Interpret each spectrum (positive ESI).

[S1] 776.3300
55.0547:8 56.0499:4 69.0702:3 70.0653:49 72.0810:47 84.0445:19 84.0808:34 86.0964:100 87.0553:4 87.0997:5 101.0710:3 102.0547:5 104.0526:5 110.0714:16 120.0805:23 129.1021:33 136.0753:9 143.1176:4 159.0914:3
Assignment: By mass alone: 136.0753 C8H10NO+, 129.1021 C6H13N2O+, 120.0805 C8H10N+, 110.0714 C5H8N3+, 86.0964 C5H12N+, 84.0808 C5H10N+, 84.0445 C4H6NO+, 72.0810 C4H10N+, 70.0653 C4H8N+, 55.0547 C4H7+. Often a marker: 120.0805 (phenylalanine immonium), 110.0714 (histidine immonium), 86.0964 (leucine or isoleucine immonium); isomers are possible. RT 5.4 min.

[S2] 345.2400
57.0339:8[C3H5O+] 79.0545:4[C6H7+] 81.0698:6[C6H9+] 83.0496:4[C5H7O+] 91.0538:10[C7H7+] 95.0853:6[C7H11+] 108.0268:4 117.0696:9[C9H9+] 119.0857:5[C9H11+] 119.1263:4 121.1008:8[C9H13+] 121.9130:4 129.0697:5[C10H9+] 131.0852:18[C10H11+] 141.0697:5[C11H9+] 141.9228:4 143.0849:6[C11H11+] 145.1007:5[C11H13+] 147.1161:6[C11H15+] 157.1012:6[C12H13+] 159.1165:10[C12H15+] 169.1002:5[C13H13+] 171.1162:6[C13H15+] 271.2024:14 273.1837:17[C18H25O2+] 324.6948:6 327.2298:40 328.2322:5 345.2401:100[C22H33O3+ precursor]
Assignment: Best ion formula, uncertain: C22H33O3+. This scan alone may not settle the call. Estimated probability 0.90. RT 6.7 min.

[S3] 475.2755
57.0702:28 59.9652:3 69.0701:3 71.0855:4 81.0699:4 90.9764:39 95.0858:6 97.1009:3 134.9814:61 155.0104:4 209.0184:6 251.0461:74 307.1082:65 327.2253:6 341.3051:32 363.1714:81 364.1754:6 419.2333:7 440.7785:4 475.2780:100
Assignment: Best ion formula, uncertain: C22H45NaO7P+. RT 8.4 min.

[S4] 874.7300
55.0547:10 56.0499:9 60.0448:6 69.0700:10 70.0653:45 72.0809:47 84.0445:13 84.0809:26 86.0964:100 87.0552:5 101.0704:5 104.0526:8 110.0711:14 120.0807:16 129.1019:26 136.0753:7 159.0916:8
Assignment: By mass alone: 159.0916 C10H11N2+, 136.0753 C8H10NO+, 129.1019 C6H13N2O+, 120.0807 C8H10N+, 110.0711 C5H8N3+, 86.0964 C5H12N+, 84.0809 C5H10N+, 84.0445 C4H6NO+, 72.0809 C4H10N+, 70.0653 C4H8N+, 69.0700 C5H9+, 60.0448 C2H6NO+, 56.0499 C3H6N+, 55.0547 C4H7+. Often a marker: 120.0807 (phenylalanine immonium), 86.0964 (leucine or isoleucine immonium), 84.0809 (lysine or pipecolate immonium); isomers are possible. RT 5.5 min.

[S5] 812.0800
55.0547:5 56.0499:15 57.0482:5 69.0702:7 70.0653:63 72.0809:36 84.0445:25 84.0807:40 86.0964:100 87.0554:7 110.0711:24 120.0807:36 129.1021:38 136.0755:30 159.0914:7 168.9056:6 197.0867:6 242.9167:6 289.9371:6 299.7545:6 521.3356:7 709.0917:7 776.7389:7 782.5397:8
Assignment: By mass alone: 159.0914 C10H11N2+, 136.0755 C8H10NO+, 129.1021 C6H13N2O+, 120.0807 C8H10N+, 110.0711 C5H8N3+, 87.0554 C3H7N2O+, 86.0964 C5H12N+, 84.0807 C5H10N+, 84.0445 C4H6NO+, 72.0809 C4H10N+, 70.0653 C4H8N+, 69.0702 C5H9+, 56.0499 C3H6N+, 55.0547 C4H7+. Often a marker: 136.0755 (tyrosine immonium), 120.0807 (phenylalanine immonium), 110.0711 (histidine immonium); isomers are possible. RT 5.3 min.

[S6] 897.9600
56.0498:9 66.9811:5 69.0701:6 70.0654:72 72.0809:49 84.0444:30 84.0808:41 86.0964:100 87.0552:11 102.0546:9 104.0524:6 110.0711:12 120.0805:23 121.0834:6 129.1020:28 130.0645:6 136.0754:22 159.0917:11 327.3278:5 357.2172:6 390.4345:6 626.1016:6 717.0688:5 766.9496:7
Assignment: By mass alone: 159.0917 C10H11N2+, 136.0754 C8H10NO+, 130.0645 C9H8N+, 129.1020 C6H13N2O+, 120.0805 C8H10N+, 110.0711 C5H8N3+, 102.0546 C4H8NO2+, 87.0552 C3H7N2O+, 86.0964 C5H12N+, 84.0808 C5H10N+, 84.0444 C4H6NO+, 72.0809 C4H10N+, 70.0654 C4H8N+, 69.0701 C5H9+, 56.0498 C3H6N+. Often a marker: 136.0754 (tyrosine immonium), 120.0805 (phenylalanine immonium), 86.0964 (leucine or isoleucine immonium); isomers are possible. RT 5.1 min.

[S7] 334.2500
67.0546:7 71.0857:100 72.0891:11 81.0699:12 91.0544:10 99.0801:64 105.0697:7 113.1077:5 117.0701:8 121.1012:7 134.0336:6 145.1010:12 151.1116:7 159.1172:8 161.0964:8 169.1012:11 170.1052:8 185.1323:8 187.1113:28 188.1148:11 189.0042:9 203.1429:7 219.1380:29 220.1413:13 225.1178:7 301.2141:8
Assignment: By mass alone: 169.1012 C13H13+, 151.1116 C10H15O+, 145.1010 C11H13+, 121.1012 C9H13+, 117.0701 C9H9+, 113.1077 C6H13N2+, 105.0697 C8H9+, 99.0801 C6H11O+, 91.0544 C7H7+, 81.0699 C6H9+, 71.0857 C5H11+, 67.0546 C5H7+. RT 7.5 min.

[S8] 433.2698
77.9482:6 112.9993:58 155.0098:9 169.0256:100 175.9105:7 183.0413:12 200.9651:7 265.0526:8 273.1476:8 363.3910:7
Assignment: Ranked ion formulas (unconfirmed): C22H42O6P+ 0.30. RT 7.2 min.

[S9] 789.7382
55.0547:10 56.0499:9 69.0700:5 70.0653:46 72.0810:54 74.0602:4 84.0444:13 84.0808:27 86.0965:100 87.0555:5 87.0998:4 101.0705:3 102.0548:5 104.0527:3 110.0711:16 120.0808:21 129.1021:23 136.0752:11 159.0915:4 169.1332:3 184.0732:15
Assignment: By mass alone: 136.0752 C8H10NO+, 129.1021 C6H13N2O+, 120.0808 C8H10N+, 110.0711 C5H8N3+, 87.0555 C3H7N2O+, 86.0965 C5H12N+, 84.0808 C5H10N+, 84.0444 C4H6NO+, 72.0810 C4H10N+, 70.0653 C4H8N+, 69.0700 C5H9+, 56.0499 C3H6N+, 55.0547 C4H7+. Often a marker: 120.0808 (phenylalanine immonium), 110.0711 (histidine immonium), 84.0808 (lysine or pipecolate immonium); isomers are possible. RT 5.7 min.

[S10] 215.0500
70.0652:6[C4H8N+] 72.0810:6 84.0805:3 84.9597:27 125.0705:26[C6H9N2O+] 141.0002:3 158.0267:4 158.9276:16 169.0604:100[C7H9N2O3+] 172.9526:6 176.9383:16 204.9333:10 215.0482:19[C8H11N2O3S+ precursor]
Assignment: C8H11N2O3S+; most likely C8H10N2O3S as [M+H]+. No structure assigned. Estimated probability 0.78. RT 0.4 min.

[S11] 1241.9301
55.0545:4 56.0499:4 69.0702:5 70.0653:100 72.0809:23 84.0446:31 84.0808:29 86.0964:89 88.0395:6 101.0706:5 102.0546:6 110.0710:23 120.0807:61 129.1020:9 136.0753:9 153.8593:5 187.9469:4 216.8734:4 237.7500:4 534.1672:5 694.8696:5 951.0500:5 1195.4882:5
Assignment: By mass alone: 136.0753 C8H10NO+, 129.1020 C6H13N2O+, 120.0807 C8H10N+, 110.0710 C5H8N3+, 102.0546 C4H8NO2+, 101.0706 C4H9N2O+, 88.0395 C3H6NO2+, 86.0964 C5H12N+, 84.0808 C5H10N+, 84.0446 C4H6NO+, 72.0809 C4H10N+, 70.0653 C4H8N+, 69.0702 C5H9+. Often a marker: 120.0807 (phenylalanine immonium), 110.0710 (histidine immonium), 86.0964 (leucine or isoleucine immonium); isomers are possible. RT 4.8 min.

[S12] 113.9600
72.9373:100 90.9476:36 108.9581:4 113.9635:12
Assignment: Reads as inorganic or metal-containing ion. Estimated probability 0.80. RT 5.3 min.

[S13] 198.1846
74.0964:41[C4H12N+] 74.9378:4 83.0854:6[C6H11+] 91.0540:100[C7H7+] 100.0754:7[C5H10NO+] 115.9640:49 133.9750:12 154.1617:3 198.1850:16[C12H24NO+ precursor]
Assignment: Best ion formula, uncertain: C12H24NO+. Estimated probability 0.90. RT 8.3 min.

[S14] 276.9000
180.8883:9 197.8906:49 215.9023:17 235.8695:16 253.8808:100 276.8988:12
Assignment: Reads as inorganic or metal-containing ion. Estimated probability 0.80. RT 0.1 min.

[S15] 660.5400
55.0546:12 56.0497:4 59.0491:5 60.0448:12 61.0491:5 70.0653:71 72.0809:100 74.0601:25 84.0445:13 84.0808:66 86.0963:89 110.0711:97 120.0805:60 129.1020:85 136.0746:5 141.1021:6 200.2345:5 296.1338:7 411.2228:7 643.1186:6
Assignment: By mass alone: 141.1021 C7H13N2O+, 129.1020 C6H13N2O+, 120.0805 C8H10N+, 110.0711 C5H8N3+, 86.0963 C5H12N+, 84.0808 C5H10N+, 84.0445 C4H6NO+, 74.0601 C3H8NO+, 72.0809 C4H10N+, 70.0653 C4H8N+, 60.0448 C2H6NO+, 55.0546 C4H7+. Often a marker: 120.0805 (phenylalanine immonium), 110.0711 (histidine immonium), 86.0963 (leucine or isoleucine immonium); isomers are possible. RT 4.2 min.

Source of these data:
Source: Mus musculus
Instrument: Q Exactive
Preparation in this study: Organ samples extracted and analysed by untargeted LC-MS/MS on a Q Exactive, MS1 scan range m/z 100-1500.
Sample: material: lung; sex: female
Data set: ABX 3D Mouse Plates 22-28
